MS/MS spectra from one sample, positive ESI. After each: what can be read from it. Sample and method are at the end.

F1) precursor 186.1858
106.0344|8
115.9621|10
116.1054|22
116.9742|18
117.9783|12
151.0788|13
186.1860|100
Tentative composition C11H24NO+. RT = 4.1 min

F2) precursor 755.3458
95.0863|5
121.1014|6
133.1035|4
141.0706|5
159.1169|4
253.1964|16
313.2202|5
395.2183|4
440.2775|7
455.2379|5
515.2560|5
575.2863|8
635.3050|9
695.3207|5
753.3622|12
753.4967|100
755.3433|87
Fragments with one fitting formula: 121.1014 C9H13+, 95.0863 C7H11+. Formula: undetermined. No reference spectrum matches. RT = 4.1 min

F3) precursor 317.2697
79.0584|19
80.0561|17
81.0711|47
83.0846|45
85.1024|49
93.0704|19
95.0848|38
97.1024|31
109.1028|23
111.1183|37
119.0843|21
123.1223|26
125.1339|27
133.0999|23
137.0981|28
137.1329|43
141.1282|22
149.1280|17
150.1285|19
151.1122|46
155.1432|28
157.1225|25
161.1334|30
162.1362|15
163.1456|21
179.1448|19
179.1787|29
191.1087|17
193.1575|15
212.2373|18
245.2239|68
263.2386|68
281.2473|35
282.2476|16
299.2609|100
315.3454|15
Ion C18H37O4+, likely [M+H]+ of C18H36O4; structure open. RT = 4.2 min

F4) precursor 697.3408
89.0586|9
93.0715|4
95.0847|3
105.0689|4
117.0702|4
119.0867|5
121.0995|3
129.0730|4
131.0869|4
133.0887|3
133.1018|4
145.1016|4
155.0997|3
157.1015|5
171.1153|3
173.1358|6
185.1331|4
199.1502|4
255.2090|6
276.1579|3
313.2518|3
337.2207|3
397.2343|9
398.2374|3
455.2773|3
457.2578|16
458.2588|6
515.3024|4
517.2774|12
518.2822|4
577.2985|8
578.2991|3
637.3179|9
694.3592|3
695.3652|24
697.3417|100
Mass differences fit C2H4O2 to 637.3179, C6H12O6 to 517.2774. Fragments with one fitting formula: 157.1015 C12H13+, 145.1016 C11H13+, 133.1018 C10H13+, 131.0869 C10H11+, 119.0867 C9H11+, 117.0702 C9H9+. Formula: undetermined. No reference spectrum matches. RT = 4.3 min

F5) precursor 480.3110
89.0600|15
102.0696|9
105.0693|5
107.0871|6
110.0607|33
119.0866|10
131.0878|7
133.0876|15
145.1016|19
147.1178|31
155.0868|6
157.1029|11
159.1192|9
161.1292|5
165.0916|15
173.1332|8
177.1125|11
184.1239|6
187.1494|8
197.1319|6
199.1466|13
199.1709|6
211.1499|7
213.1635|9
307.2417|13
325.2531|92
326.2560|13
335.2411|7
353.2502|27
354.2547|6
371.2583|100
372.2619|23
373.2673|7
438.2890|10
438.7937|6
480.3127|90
Ion C30H42NO4+, likely [M+H]+ of C30H41NO4; structure open. Confidence 0.73. RT = 4.3 min.
Peaks: 105.0693 C8H9+; 110.0607 C6H8NO+; 119.0866 C9H11+; 145.1016 C11H13+; 147.1178 C11H15+; 155.0868 C12H11+; 165.0916 C10H13O2+; 173.1332 C13H17+; 187.1494 C14H19+; 199.1709 C12H23O2+; 211.1499 C16H19+; 213.1635 C16H21+; 307.2417 C23H31+ (loss of C7H11NO4); 325.2531 C23H33O+ (loss of C7H9NO3); 353.2502 C24H33O2+ (loss of C6H9NO2); 371.2583 C24H35O3+ (loss of C6H7NO); 480.3127 C30H42NO4+ (precursor)
Candidates for C30H41NO4 [M+H]+, with the chance of each: CC(CCC(=O)Nc1ccc(O)cc1)C1CCC2C3CCC4CC(=O)CCC4(C)C3CC(=O)C12C (in silico), p=0.09; CC(CCC(=O)Nc1ccccc1O)C1CCC2C3CCC4CC(=O)CCC4(C)C3CC(=O)C12C (in silico), p=0.06; other, p=0.85

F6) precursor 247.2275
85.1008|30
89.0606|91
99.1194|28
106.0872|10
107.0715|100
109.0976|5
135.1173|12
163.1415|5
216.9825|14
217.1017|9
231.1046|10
Tentatively 2-(2-decoxyethoxy)ethanol, CCCCCCCCCCOCCOCCO or a related isomer (C14H30O3, [M+H]+). Confidence 0.58. RT = 4.4 min.
Peaks: 85.1008 C6H13+ (loss of C8H18O3); 107.0715 C4H11O3+ (loss of C10H20); 135.1173 C10H15+ (loss of C4H16O3)
Candidates for C14H30O3 [M+H]+, with the chance of each: 2-(2-decoxyethoxy)ethanol, CCCCCCCCCCOCCOCCO, p=0.58; 2-[2-(8-methylnonoxy)ethoxy]ethanol, CC(C)CCCCCCCOCCOCCO, p=0.05; other, p=0.37

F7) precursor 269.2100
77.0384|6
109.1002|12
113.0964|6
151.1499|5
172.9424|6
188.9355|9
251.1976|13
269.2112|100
Tentative composition C16H29O3+. A better scan would help confirm this. RT = 4.4 min

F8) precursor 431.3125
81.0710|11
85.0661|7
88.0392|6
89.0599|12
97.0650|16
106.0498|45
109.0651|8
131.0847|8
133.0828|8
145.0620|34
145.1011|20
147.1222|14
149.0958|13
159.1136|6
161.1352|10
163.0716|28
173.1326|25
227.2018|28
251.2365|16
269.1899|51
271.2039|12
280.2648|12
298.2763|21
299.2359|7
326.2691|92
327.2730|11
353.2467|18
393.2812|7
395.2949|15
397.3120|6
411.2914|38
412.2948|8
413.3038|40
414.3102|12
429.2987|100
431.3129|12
Ion C22H43N2O6+, likely [M+H]+ of C22H42N2O6; structure open. Likely class: Carboxylic acids and derivatives. Confidence 0.97. RT = 4.5 min.
Peaks: 81.0710 C6H9+; 85.0661 C5H9O+; 88.0392 C3H6NO2+; 97.0650 C6H9O+; 106.0498 C3H8NO3+; 109.0651 C7H9O+; 145.0620 C5H9N2O3+; 145.1011 C11H13+; 149.0958 C10H13O+; 159.1136 C7H15N2O2+; 163.0716 C5H11N2O4+; 173.1326 C13H17+; 227.2018 C14H27O2+; 251.2365 C17H31O+ (loss of C5H12N2O5); 269.1899 C19H25O+ (loss of C3H18N2O5); 271.2039 C14H27N2O3+ (loss of C8H16O3); 280.2648 C18H34NO+ (loss of C4H9NO5); 298.2763 C18H36NO2+ (loss of C4H7NO4); 326.2691 C19H36NO3+ (loss of C3H7NO3); 353.2467 C19H33N2O4+ (loss of C3H10O2); 413.3038 C22H41N2O5+ (loss of H2O); 431.3129 C22H43N2O6+ (precursor)
Candidates for C22H42N2O6 [M+H]+, with the chance of each: N-3-hydroxy-13-methyl-hexadecanoyl glycyl-serine, CC(C)CCCCCCCCCCCC(O)CC(=O)NCC(=O)NC(CO)C(=O)O, p=0.20; CCCCCCCCCCCCCCC(O)CC(=O)NCC(=O)NC(CO)C(=O)O (in silico), p=0.04; CCCC(C)CCCCCCCCCC(O)CC(=O)NCC(=O)NC(CO)C(=O)O, p=0.03; other, p=0.73

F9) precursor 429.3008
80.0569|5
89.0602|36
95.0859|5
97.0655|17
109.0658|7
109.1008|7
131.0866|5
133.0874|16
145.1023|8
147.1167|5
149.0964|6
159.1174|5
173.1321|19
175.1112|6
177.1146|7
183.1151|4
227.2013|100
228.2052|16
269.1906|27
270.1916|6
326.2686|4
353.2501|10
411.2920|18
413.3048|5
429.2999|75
Ion C27H41O4+, likely [M+H]+ of C27H40O4; structure open. Confidence 0.70. RT = 4.5 min.
Peaks: 95.0859 C7H11+; 97.0655 C6H9O+; 109.0658 C7H9O+; 109.1008 C8H13+; 131.0866 C10H11+; 145.1023 C11H13+; 147.1167 C11H15+; 149.0964 C10H13O+; 159.1174 C12H15+; 173.1321 C13H17+; 227.2013 C14H27O2+; 269.1906 C19H25O+ (loss of C8H16O3); 353.2501 C24H33O2+ (loss of C3H8O2); 411.2920 C27H39O3+ (loss of H2O); 429.2999 C27H41O4+ (precursor)
Candidates for C27H40O4 [M+H]+, with the chance of each: CC1C=CC2(OC1)OC1CC3C4CCC5CC(O)CCC5(C)C4CC(=O)C3(C)C1C2C, p=0.07; Neoruscogenin, C=C1CCC2(OC1)OC1CC3C4CC=C5CC(O)CC(O)C5(C)C4CCC3(C)C1C2C, p=0.06; CC1CCC2(OC1)OC1CC3C4CC(O)C5=CC(=O)CCC5(C)C4CCC3(C)C1C2C, p=0.04; CC1CCC2(OC1)OC1CC3C4CC=C5CCCCC5(C)C4CC(=O)C3(C)C1C2CO, p=0.03; other, p=0.80

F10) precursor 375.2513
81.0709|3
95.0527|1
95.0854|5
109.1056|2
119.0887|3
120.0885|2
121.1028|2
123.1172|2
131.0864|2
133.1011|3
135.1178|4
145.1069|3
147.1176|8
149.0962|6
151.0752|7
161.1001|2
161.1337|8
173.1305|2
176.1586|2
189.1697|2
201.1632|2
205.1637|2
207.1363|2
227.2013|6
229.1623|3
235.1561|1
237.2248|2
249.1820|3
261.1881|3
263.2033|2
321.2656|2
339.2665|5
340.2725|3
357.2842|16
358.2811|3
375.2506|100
Tentative composition C21H36NaO4+. Confidence 0.53. RT = 5.0 min.
Peaks: 81.0709 C6H9+; 95.0854 C7H11+; 123.1172 C9H15+; 131.0864 C10H11+; 133.1011 C10H13+; 135.1178 C10H15+; 147.1176 C11H15+; 149.0962 C10H13O+; 151.0752 C9H11O2+; 161.1337 C12H17+; 207.1363 C11H20NaO2+ (loss of C10H16O2); 227.2013 C14H27O2+ (loss of C7H9NaO2); 249.1820 C14H26NaO2+ (loss of C7H10O2); 375.2506 C21H36NaO4+ (precursor)

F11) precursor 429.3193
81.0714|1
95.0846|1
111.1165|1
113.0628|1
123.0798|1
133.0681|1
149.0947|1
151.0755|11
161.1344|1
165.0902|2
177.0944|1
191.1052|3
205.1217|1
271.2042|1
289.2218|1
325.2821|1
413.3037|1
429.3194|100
Tentatively Laureth-5, CCCCCCCCCCCCOCCOCCOCCOCCOCCO or a related isomer (C22H46O6, [M+Na]+). A better scan would help confirm this. Confidence 0.67. RT = 5.0 min.
Peaks: 111.1165 C8H15+; 151.0755 C9H11O2+; 429.3194 C22H46NaO6+ (precursor)
Candidates for C22H46O6 [M+Na]+, with the chance of each: Laureth-5, CCCCCCCCCCCCOCCOCCOCCOCCOCCO, p=0.30; CCCCCCCCOCCOCCOCCOCCOCCOCCCC, p=0.07; other, p=0.63

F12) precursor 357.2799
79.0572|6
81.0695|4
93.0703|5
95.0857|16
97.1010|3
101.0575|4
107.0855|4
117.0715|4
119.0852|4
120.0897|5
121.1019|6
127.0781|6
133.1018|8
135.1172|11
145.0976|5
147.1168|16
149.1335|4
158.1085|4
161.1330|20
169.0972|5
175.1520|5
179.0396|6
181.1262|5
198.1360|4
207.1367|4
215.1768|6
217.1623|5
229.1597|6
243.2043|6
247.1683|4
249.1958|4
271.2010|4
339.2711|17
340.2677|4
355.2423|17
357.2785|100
The ion is C24H37O2+. RT = 5.1 min

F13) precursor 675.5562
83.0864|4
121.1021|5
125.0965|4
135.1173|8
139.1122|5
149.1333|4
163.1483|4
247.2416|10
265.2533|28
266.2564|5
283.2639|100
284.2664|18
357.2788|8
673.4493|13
Formula candidates: C42H75O6+ (score 0.55, explains 83%). If right, neutral C42H74O6, [M+H]+. Under C42H75O6+: peaks explained: 357.2788 C24H37O2+, 283.2639 C18H35O2+, 265.2533 C18H33O+, 247.2416 C18H31+, 163.1483 C12H19+, 149.1333 C11H17+, 139.1122 C9H15O+, 135.1173 C10H15+, 125.0965 C8H13O+, 121.1021 C9H13+, 83.0864 C6H11+. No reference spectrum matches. RT = 5.1 min

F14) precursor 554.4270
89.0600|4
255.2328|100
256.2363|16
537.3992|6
[M+NH4]+ of C28H56O9; probably CCCCCCCCCCCCCC(=O)OCCOCCOCCOCCOCCOCCOCCO or a near isomer. Likely class: Fatty Acyls. Confidence 0.74. RT = 5.3 min.
Peaks: 89.0600 C4H9O2+; 255.2328 C16H31O2+; 537.3992 C28H57O9+ (loss of NH3)
Candidates for C28H56O9 [M+NH4]+, with the chance of each: CCCCCCCCCCCCCC(=O)OCCOCCOCCOCCOCCOCCOCCO, p=0.74; other, p=0.26

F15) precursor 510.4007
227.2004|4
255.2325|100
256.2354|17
Tentatively CCCCCCCCCCCCCC(=O)OCCOCCOCCOCCOCCOCCO or a related isomer (C26H52O8, [M+NH4]+). Confidence 0.59. RT = 5.4 min.
Peaks: 227.2004 C14H27O2+; 255.2325 C16H31O2+
Candidates for C26H52O8 [M+NH4]+, with the chance of each: CCCCCCCCCCCCCC(=O)OCCOCCOCCOCCOCCOCCO, p=0.59; other, p=0.41

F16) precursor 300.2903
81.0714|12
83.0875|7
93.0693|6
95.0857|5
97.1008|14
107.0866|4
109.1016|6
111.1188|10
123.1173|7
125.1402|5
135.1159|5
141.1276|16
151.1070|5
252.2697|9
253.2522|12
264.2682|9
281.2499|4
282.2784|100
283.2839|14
The ion is C18H38NO2+. RT = 5.5 min

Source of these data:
Source: Homo sapiens
Mass spectrometer: maXis
Preparation in this study: Fecal swabs extracted in 90% ethanol with sonication, dried and resuspended; reverse-phase C18 UHPLC with water/acetonitrile and 0.1% formic acid, Bruker Impact HD qTOF, data-dependent MS/MS.
Material: feces (swab extract)
Extract: 90% ethanol
Title: AMG 500 09202016
